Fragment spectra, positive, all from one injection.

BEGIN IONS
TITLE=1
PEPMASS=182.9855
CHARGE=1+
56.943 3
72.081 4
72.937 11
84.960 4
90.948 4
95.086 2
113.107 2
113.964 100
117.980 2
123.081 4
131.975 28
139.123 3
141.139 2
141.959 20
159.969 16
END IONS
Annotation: Likely inorganic or metal-containing ion. Estimated probability 0.80. Retention 4.5 min.

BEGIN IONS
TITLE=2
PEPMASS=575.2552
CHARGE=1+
103.039 13 C4H7O3+
250.103 44 C17H13FN+
278.134 13 C19H17FN+
290.134 59 C20H17FN+
291.138 10
292.150 43 C20H19FN+
293.154 13
308.145 16
316.113 12 C24H14N+
316.150 20 C22H19FN+
438.208 13
440.224 24
456.219 44
457.220 12
464.187 12
482.197 100
483.202 35
557.244 37 C33H34FN2O5+ (H2O lost)
END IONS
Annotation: Ion C33H36FN2O6+, likely [M+H]+ of C33H35FN2O6; structure open. Class: Pyrroles. Estimated probability 0.98. Retention 4.5 min.
Candidates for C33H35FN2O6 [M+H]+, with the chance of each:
- CC(CO)c1c(C(=O)Nc2ccccc2)c(-c2ccccc2)c(-c2ccc(F)cc2)n1CCC(O)CC(O)CC(=O)O (in silico), p=11%
- para-Hydroxyatorvastatin, CC(C)c1c(C(=O)Nc2ccc(O)cc2)c(-c2ccccc2)c(-c2ccc(F)cc2)n1CCC(O)CC(O)CC(=O)O, p=4%
- CC(C)c1c(C(=O)Nc2ccccc2)c(-c2ccccc2)c(-c2ccc(F)cc2)n1CCC(O)C(O)C(O)CC(=O)O, p=4%
- ortho-Hydroxyatorvastatin, CC(C)c1c(C(=O)Nc2ccccc2O)c(-c2ccccc2)c(-c2ccc(F)cc2)n1CCC(O)CC(O)CC(=O)O, p=4%
- none of these, p=77%

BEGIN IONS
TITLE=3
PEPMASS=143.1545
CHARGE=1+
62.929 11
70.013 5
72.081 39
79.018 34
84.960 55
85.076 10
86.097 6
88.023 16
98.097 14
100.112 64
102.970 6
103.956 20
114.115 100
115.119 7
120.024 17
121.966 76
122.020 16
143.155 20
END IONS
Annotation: Ion C8H19N2+, likely [M+H]+ of C8H18N2; structure open. Some main peaks are unassigned, so the spectrum may be mixed. Retention 4.5 min.

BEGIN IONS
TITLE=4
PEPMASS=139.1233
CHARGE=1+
56.965 9
70.065 7 C4H8N+ (C4H7N lost)
72.937 4
74.097 26 C4H12N+ (C4H3N lost)
91.889 2
95.086 3 C7H11+ (CH4N2 lost)
97.065 4
97.076 4 C5H9N2+ (C3H6 lost)
98.097 10 C6H12N+ (C2H3N lost)
111.092 6 C6H11N2+ (C2H4 lost)
111.968 4
113.964 7
116.972 7
121.040 4
121.102 3
124.112 3
125.108 3 C7H13N2+ (CH2 lost)
139.123 100 precursor
END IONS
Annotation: Best ion formula, uncertain: C8H15N2+. The call may need more than this one scan. Estimated probability 0.73. Retention 4.5 min.

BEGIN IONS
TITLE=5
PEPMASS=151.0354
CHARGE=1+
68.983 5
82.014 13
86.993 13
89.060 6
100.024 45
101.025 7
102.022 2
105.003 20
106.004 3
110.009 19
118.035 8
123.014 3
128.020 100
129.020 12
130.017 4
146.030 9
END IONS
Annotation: Likely magnesium adduct ion: MgC5H7N2O2+. Estimated probability 0.79. Retention 4.5 min.

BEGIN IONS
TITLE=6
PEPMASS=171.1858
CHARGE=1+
72.045 19
72.081 13 C4H10N+ (C6H13N lost)
86.097 8 C5H12N+ (C5H11N lost)
88.953 23
89.071 22
100.112 100 C6H14N+ (C4H9N lost)
101.116 8
109.101 6
111.081 10
113.107 21 C6H13N2+ (C4H10 lost)
122.020 15
128.144 9 C8H18N+ (C2H5N lost)
130.967 7
132.004 8
142.147 91
148.977 11
150.014 25
171.186 17 precursor
END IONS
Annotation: Ion C10H23N2+, likely [M+H]+ of C10H22N2; structure open. Estimated probability 0.86. Retention 4.5 min.
Candidates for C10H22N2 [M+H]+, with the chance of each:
- N,N,N',N'-tetraethylethene-1,2-diamine, CCN(C=CN(CC)CC)CC, p=14%
- none of these, p=86%

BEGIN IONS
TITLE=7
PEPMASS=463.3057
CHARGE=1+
81.070 10 C6H9+
95.085 10 C7H11+
107.086 12 C8H11+
145.101 11 C11H13+
147.117 12 C11H15+
159.117 16 C12H15+
171.117 10 C13H15+
225.164 10 C17H21+
253.195 46 C19H25+
255.211 10 C19H27+
271.206 100 C19H27O+
272.209 20
273.221 14 C19H29O+
287.201 16 C19H27O2+
288.204 22
289.216 59 C19H29O2+
290.220 17
463.306 11 precursor
END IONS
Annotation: Ion C27H43O6+, likely [M+H]+ of C27H42O6; structure open. Estimated probability 0.90. Retention 4.6 min.

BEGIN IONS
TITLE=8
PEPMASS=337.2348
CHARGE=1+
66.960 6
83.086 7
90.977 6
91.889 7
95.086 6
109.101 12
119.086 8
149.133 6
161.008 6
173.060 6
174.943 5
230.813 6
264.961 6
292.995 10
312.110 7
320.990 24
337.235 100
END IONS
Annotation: The ion is C18H34NaO4+. This scan alone may not settle the call. Retention 4.7 min.

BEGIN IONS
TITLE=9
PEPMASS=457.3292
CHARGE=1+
52.080 4
81.070 7 C6H9+
89.060 11
91.889 10
109.101 6 C8H13+
121.062 6 C6H10NaO+
149.096 8 C10H13O+
163.149 7 C12H19+
165.092 11 C10H13O2+
185.197 6
191.107 6 C12H15O2+
240.786 5
251.263 5
275.185 5
315.212 6
375.355 6
457.330 100 precursor
END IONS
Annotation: Best ion formula, uncertain: C27H46NaO4+. This scan alone may not settle the call. Estimated probability 0.70. Retention 4.7 min.
Candidates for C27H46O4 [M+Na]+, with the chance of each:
- Cc1c(C)c2c(c(C)c1O)CCC(C)(CCCC(C)CCCC(C)(O)CCC(C)O)O2 (in silico), p=9%
- Cc1cc(O)cc2c1OC(C)(CCCC(C)CCCC(C)CCCC(CO)CO)CC2, p=4%
- none of these, p=87%

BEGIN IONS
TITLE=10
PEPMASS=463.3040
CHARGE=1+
81.070 15 C6H9+
99.044 16 C5H7O2+
109.101 11 C8H13+
145.102 26 C11H13+
147.117 19 C11H15+
149.096 21 C10H13O+
159.117 19 C12H15+
161.133 12 C12H17+
189.128 11 C13H17O+
253.196 32 C19H25+
255.211 32 C19H27+
270.193 14
271.206 100 C19H27O+
272.209 16
273.222 32 C19H29O+
288.204 13
289.217 26 C19H29O2+
463.306 10 precursor
END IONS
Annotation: Ion C27H43O6+, likely [M+H]+ of C27H42O6; structure open. Estimated probability 0.89. Retention 4.7 min.

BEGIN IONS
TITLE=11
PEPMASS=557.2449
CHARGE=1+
79.055 10
91.054 15 C7H7+
109.045 35 C7H6F+
250.103 45 C17H13FN+
266.098 12
280.150 14 C19H19FN+
290.134 22 C20H17FN+
292.077 11
292.150 29 C20H19FN+
294.129 35
295.133 10
296.145 10 C19H19FNO+
306.129 14
308.145 100
309.148 16
438.208 37
439.212 12
557.244 8 precursor
END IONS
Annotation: Ion C33H34FN2O5+, likely [M+H]+ of C33H33FN2O5; structure open. Class: Pyrroles. Estimated probability 0.94. Retention 4.8 min.
Candidates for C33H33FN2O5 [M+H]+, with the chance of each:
- CC(C)c1c(OC(=O)Nc2ccccc2)c(-c2ccccc2)c(-c2ccc(F)cc2)n1CCC1CC(O)CC(=O)O1, p=17%
- CC(C)c1c(C(=O)Nc2ccccc2)c(-c2ccccc2)c(-c2ccc(F)cc2)n1CCC(O)CC(=O)CC(=O)O, p=7%
- none of these, p=76%

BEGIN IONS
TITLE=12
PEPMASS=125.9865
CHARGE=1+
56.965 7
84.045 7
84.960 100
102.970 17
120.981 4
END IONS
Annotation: Likely calcium adduct ion: CaC3H4NO2+. Estimated probability 0.65. Retention 4.8 min.

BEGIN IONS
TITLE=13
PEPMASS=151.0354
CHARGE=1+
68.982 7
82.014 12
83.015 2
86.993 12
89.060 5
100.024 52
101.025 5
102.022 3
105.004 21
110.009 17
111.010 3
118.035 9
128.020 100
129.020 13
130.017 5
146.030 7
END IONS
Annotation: Likely magnesium adduct ion: MgC5H7N2O2+. Estimated probability 0.79. Retention 4.8 min.

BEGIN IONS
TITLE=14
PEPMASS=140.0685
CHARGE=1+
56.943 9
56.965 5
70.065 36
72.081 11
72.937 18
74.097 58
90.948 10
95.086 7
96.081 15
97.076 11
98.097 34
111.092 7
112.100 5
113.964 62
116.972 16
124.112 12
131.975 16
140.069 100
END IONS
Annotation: Small ions: 72.081 C4H10N+, 70.065 C4H8N+. Possible markers: 70.065 (proline immonium). Retention 4.8 min.

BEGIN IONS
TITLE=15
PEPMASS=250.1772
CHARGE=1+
59.050 9 C3H7O+
78.931 5
81.070 14 C6H9+
82.058 5
89.106 4
90.977 6
91.888 5
95.086 7 C7H11+
109.101 9 C8H13+
127.087 5
127.142 4
135.081 6 C9H11O+
138.013 5
233.190 5
250.178 100 precursor
END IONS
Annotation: Best ion formula, uncertain: C13H25NNaO2+. Another ion of the same compound would help confirm this. Estimated probability 0.87. Retention 4.9 min.

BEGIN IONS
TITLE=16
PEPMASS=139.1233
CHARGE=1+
56.965 9
70.065 5 C4H8N+ (C4H7N lost)
72.937 2
74.097 39 C4H12N+ (C4H3N lost)
81.034 2
96.081 2 C6H10N+ (C2H5N lost)
97.065 2
97.076 4 C5H9N2+ (C3H6 lost)
98.097 9 C6H12N+ (C2H3N lost)
111.055 2
111.092 5 C6H11N2+ (C2H4 lost)
111.969 3
113.964 5
114.089 2
116.972 10
121.040 3
121.101 2
139.123 100 precursor
END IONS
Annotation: Best ion formula, uncertain: C8H15N2+. This scan alone may not settle the call. Estimated probability 0.72. Retention 4.9 min.

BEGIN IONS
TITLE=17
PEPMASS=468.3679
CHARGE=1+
81.070 13 C6H9+
89.060 11
91.888 13
93.070 12 C7H9+
95.086 15 C7H11+
97.065 10 C6H9O+
105.070 8 C8H9+
107.086 9 C8H11+
109.102 12 C8H13+
133.102 15 C10H13+
135.117 15 C10H15+
145.102 23 C11H13+
159.117 13 C12H15+
298.735 8
397.310 100 C27H41O2+ (H9NO3 lost)
398.313 29
415.321 36 C27H43O3+ (2 H2O + NH3 lost)
416.326 9
END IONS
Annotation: [M+NH4]+ of C27H46O5, probably trihydroxycholestanoic acid, CC(CCCC(C)C1CCC2C3C(O)CC4CC(O)CCC4(C)C3CC(O)C12C)C(=O)O. Class: Steroids and steroid derivatives. Estimated probability 0.72. Retention 5.0 min.
Candidates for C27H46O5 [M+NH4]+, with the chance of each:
- trihydroxycholestanoic acid, CC(CCCC(C)C1CCC2C3C(O)CC4CC(O)CCC4(C)C3CC(O)C12C)C(=O)O, p=72%
- CC(CCCC(C)C1CC(O)C2C3C(O)CC4CC(O)CCC4(C)C3CCC12C)C(=O)O, p=3%
- none of these, p=25%

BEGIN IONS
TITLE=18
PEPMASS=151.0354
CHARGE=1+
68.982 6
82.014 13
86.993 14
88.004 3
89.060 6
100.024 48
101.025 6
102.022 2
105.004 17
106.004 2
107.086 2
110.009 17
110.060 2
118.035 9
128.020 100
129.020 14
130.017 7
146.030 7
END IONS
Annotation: Likely magnesium adduct ion: MgC5H7N2O2+. Estimated probability 0.79. Retention 5.0 min.

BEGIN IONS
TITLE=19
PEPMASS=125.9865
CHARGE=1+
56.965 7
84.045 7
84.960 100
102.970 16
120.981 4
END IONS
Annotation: Likely calcium adduct ion: CaC3H4NO2+. Estimated probability 0.65. Retention 5.1 min.

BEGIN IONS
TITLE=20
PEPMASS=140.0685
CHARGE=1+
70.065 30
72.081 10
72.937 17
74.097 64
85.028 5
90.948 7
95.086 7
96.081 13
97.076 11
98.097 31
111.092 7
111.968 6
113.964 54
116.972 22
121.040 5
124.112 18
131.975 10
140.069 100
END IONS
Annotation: Small ions: 72.081 C4H10N+, 70.065 C4H8N+. Possible markers: 70.065 (proline immonium). Retention 5.1 min.

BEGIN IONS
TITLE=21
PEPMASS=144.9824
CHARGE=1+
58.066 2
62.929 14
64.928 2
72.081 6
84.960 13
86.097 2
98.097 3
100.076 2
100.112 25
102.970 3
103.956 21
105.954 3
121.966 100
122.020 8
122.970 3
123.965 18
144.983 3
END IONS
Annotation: Likely inorganic or metal-containing ion. Estimated probability 0.80. Retention 5.2 min.

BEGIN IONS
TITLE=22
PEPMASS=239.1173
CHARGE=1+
57.070 6 C4H9+
69.070 7 C5H9+
79.937 5
81.070 8 C6H9+
83.086 9
89.060 14
90.977 21
91.054 5 C7H7+
100.112 6
118.066 6 C8H8N+
121.101 8
123.081 14 C8H11O+
146.060 25 C9H8NO+ (C6H7N lost)
147.068 30 C9H9NO+•
160.076 7 C10H10NO+ (C5H5N lost)
200.202 6
211.124 10 C14H15N2+ (CO lost)
239.118 100 precursor
END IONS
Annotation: Best ion formula, uncertain: C15H15N2O+. This scan alone may not settle the call. Estimated probability 0.68. Retention 5.2 min.

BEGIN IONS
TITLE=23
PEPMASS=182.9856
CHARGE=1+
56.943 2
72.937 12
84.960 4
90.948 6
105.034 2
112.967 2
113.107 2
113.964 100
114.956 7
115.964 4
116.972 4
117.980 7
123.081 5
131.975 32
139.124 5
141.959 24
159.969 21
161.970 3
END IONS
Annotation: Likely inorganic or metal-containing ion. Estimated probability 0.80. Retention 5.3 min.

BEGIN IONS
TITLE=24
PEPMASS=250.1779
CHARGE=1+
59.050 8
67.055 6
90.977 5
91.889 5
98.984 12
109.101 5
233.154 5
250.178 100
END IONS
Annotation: The ion is C13H25NNaO2+. Another ion of the same compound would help confirm this. Retention 5.3 min.

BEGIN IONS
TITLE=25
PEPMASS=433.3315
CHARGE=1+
89.060 8
90.977 11
98.984 9
107.086 11 C8H11+
119.086 18 C9H11+
135.081 9 C9H11O+
135.117 10 C10H15+
147.117 12 C11H15+
159.117 9 C12H15+
161.133 12 C12H17+
173.133 8 C13H17+
255.211 79 C19H27+
256.214 22
273.221 100 C19H29O+
274.225 33
357.278 8
415.320 32 C27H43O3+ (H2O lost)
416.325 8
END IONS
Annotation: Tentatively Barbourgenin, CC1C2C(CC3C4CCC5CC(O)CCC5(C)C4CCC32C)OC12CCC(CO)CO2 or a related isomer (C27H44O4, [M+H]+). Estimated probability 0.50. Retention 5.3 min.
